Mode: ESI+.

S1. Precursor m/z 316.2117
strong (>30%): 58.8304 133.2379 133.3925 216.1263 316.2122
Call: Tentative composition C16H30NO5+. A better scan would help confirm this. Much of the strong signal is not assigned to this ion. The spectrum may be mixed. It comes off at 16.7 min. CE 30.

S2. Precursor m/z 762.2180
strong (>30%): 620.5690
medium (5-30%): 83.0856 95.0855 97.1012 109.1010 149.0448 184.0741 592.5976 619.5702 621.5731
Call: Fragments with one fitting formula: 109.1010 C8H13+, 97.1012 C7H13+, 95.0855 C7H11+. No confident formula. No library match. The spectrum may be mixed. It comes off at 16.7 min. CE 30.

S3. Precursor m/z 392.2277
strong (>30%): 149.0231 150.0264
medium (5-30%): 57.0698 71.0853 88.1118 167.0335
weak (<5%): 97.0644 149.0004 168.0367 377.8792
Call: Tentative composition C18H34NO8+. The call may need more than this one scan. The spectrum may be mixed. It comes off at 16.7 min. CE 30.

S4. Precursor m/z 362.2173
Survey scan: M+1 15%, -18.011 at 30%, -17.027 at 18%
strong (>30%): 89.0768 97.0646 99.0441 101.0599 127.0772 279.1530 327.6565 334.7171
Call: Tentative composition C17H32NO7+. A better scan would help confirm this. Much of the strong signal is not assigned to this ion. It comes off at 16.7 min. CE 30.

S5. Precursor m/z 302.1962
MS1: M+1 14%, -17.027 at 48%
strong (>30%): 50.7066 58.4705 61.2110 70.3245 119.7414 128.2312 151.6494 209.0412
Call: Tentative composition C15H28NO5+. A better scan would help confirm this. Much of the strong signal is not assigned to this ion. It comes off at 16.7 min. CE 30.

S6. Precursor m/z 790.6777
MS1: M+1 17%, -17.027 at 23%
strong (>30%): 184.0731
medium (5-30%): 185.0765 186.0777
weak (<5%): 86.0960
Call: Tentative composition C44H93N3O6P+. This ion alone may not settle the call. It comes off at 16.7 min. CE 30.

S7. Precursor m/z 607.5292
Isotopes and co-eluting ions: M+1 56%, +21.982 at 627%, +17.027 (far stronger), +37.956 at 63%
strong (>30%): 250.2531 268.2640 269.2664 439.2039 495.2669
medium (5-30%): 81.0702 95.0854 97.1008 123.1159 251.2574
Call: Tentative composition C38H71O5+. This ion alone may not settle the call. Much of the strong signal is not assigned to this ion. It comes off at 16.7 min. CE 30.

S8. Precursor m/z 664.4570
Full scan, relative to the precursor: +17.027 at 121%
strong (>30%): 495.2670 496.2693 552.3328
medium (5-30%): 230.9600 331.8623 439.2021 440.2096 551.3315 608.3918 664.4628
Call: The ion is C42H64O4P+. The selected precursor is its M+1 isotope peak. It comes off at 16.6 min. CE 30.

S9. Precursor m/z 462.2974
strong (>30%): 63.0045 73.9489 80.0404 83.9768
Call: Tentative composition C23H45NO6P+. This ion alone may not settle the call. Much of the strong signal is not assigned to this ion. The spectrum may be mixed. It comes off at 16.6 min. CE 30.

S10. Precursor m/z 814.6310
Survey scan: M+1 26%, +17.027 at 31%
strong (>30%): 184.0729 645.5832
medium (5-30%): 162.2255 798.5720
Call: Likely formula C46H88NO8P ([M+H]+, ion C46H89NO8P+). Likely class: Glycerophospholipids. It comes off at 16.6 min. CE 30.

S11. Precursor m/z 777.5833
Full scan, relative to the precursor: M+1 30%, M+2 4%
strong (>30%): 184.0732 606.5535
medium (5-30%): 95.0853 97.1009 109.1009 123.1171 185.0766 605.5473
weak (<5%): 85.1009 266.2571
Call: The ion is C42H83NO9P+. The selected precursor is its M+1 isotope peak. It comes off at 16.7 min. CE 30.

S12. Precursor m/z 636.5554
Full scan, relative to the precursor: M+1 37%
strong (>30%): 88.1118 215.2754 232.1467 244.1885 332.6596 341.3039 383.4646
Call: Tentative composition C39H74NO5+. It comes off at 16.7 min. CE 30.

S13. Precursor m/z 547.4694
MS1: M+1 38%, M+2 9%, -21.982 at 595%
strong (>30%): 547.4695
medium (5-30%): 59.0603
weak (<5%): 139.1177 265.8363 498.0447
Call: The ion is C33H64NaO4+. This ion alone may not settle the call. It comes off at 16.6 min. CE 30.

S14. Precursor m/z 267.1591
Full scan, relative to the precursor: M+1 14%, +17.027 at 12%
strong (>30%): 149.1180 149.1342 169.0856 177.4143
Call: Tentative composition C15H23O4+. Much of the strong signal is not assigned to this ion. It comes off at 16.7 min. CE 30.

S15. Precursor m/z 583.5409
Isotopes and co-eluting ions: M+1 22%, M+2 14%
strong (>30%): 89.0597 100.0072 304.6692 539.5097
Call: The ion is C35H71N2O4+. This ion alone may not settle the call. It comes off at 16.6 min. CE 30.

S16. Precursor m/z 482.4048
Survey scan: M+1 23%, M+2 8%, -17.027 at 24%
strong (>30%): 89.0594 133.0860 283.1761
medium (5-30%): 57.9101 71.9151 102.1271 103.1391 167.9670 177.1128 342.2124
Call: Likely formula C25H52O7 ([M+NH4]+, ion C25H56NO7+). Likely class: Organooxygen compounds. A better scan would help confirm this. It comes off at 16.7 min. CE 30.
Structure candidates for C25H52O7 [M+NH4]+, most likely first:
- CCCCCCCCCCCCCOCCOCCOCCOCCOCCOCCO, p=0.30
- CCCCCCCCCCCC(C)OCCOCCOCCOCCOCCOCCO (in silico), p=0.04
- CC(C)CCCCCCCCCCOCCOCCOCCOCCOCCOCCO, p=0.03
- not listed, p=0.63

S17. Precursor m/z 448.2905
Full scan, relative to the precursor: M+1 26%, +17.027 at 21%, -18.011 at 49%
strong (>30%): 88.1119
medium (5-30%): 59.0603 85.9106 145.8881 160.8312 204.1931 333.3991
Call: Fragments with one fitting formula: 88.1119 C5H14N+, 59.0603 C2H7N2+. No confident formula. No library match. It comes off at 16.7 min. CE 30.

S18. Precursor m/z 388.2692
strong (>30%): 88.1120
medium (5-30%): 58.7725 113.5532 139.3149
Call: Tentative composition C20H38NO6+. This ion alone may not settle the call. The spectrum may be mixed. It comes off at 16.7 min. CE 30.

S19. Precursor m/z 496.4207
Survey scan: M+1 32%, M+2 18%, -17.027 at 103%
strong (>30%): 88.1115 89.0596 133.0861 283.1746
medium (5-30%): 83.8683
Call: Tentative composition C26H58NO7+. It comes off at 16.7 min. CE 30.

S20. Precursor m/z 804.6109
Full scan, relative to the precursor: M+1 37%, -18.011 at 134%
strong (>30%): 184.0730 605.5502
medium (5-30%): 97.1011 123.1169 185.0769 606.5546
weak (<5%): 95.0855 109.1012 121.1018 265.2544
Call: Tentative composition C44H87NO9P+. It comes off at 16.7 min. CE 30.

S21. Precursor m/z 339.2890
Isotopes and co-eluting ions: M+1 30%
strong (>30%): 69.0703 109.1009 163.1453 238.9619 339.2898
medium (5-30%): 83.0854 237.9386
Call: The ion is C21H39O3+. A better scan would help confirm this. It comes off at 16.7 min. CE 30.

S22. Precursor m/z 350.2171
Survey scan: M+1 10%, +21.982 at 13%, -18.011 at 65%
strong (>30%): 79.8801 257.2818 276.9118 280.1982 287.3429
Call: Tentative composition C16H32NO7+. This ion alone may not settle the call. Much of the strong signal is not assigned to this ion. It comes off at 16.7 min. CE 30.

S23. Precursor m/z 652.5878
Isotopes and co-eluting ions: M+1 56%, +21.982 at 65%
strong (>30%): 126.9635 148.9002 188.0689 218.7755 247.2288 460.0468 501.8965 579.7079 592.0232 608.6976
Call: Reads as inorganic or metal-containing ion. It comes off at 16.6 min. CE 30.

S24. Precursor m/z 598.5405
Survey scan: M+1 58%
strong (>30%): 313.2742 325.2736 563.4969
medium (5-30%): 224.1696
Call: The ion is C36H72NO5+. It comes off at 16.6 min. CE 30.

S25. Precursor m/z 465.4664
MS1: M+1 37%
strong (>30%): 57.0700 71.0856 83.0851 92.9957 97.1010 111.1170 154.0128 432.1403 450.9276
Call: A weak lead: FA 30:1 methyl ester, C31H60O2, [M+H]+. It comes off at 16.6 min. CE 30.

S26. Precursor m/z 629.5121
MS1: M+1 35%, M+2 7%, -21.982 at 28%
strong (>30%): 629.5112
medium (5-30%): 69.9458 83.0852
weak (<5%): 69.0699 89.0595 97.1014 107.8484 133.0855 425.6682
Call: Tentative composition C38H70NaO5+. This ion alone may not settle the call. It comes off at 16.7 min. CE 30.

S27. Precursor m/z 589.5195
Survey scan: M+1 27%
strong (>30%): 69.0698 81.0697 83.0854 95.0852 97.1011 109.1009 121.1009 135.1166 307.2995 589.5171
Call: Tentative composition C38H69O4+. It comes off at 16.7 min. CE 30.

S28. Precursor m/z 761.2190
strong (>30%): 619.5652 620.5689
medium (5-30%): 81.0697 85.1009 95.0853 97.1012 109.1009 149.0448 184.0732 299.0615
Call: Fragments with one fitting formula: 109.1009 C8H13+, 95.0853 C7H11+, 81.0697 C6H9+. No confident formula. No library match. The spectrum may be mixed. It comes off at 16.6 min. CE 30.

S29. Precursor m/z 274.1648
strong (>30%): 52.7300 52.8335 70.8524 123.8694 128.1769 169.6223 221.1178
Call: Tentative composition C13H24NO5+. A better scan would help confirm this. The spectrum may be mixed. It comes off at 16.6 min. CE 30.

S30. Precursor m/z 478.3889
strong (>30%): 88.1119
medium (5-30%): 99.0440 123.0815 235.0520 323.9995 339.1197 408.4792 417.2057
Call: Tentative composition C29H52NO4+. The spectrum may be mixed. It comes off at 16.7 min. CE 30.

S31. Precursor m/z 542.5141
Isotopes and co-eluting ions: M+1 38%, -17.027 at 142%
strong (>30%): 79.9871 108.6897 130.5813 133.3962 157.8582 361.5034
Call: Tentative composition C33H68NO4+. This ion alone may not settle the call. Much of the strong signal is not assigned to this ion. It comes off at 16.7 min. CE 30.

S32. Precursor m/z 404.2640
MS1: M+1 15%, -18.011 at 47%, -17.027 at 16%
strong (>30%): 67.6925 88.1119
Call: Tentative composition C20H38NO7+. A better scan would help confirm this. It comes off at 16.7 min. CE 30.

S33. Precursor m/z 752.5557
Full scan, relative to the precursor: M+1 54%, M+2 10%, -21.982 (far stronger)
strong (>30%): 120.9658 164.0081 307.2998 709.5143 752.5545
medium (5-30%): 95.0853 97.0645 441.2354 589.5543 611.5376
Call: Likely the lipid PE O-36:2 (C41H80NO7P, [M+Na]+). This ion alone may not settle the call. It comes off at 16.6 min. CE 30.

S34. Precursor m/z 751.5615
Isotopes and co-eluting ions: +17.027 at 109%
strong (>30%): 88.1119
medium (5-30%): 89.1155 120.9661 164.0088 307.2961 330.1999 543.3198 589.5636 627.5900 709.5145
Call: Precursor loses C3H6 to 709.5145. Fragments with one fitting formula: 88.1119 C5H14N+. No confident formula. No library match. It comes off at 16.7 min. CE 30.

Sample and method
Species: Caenorhabditis elegans
Mass spectrometer: Thermo Orbitrap ID-X Tribrid
Medium: NGM plates with OP50, 51 mM NaCl
Time: day 1 adult
Material: whole worms (day 1 adults)
Method: positive mode lipidomics, C18
Genotype: wild type
This injection: sample source: C.Elegans tissue
Project: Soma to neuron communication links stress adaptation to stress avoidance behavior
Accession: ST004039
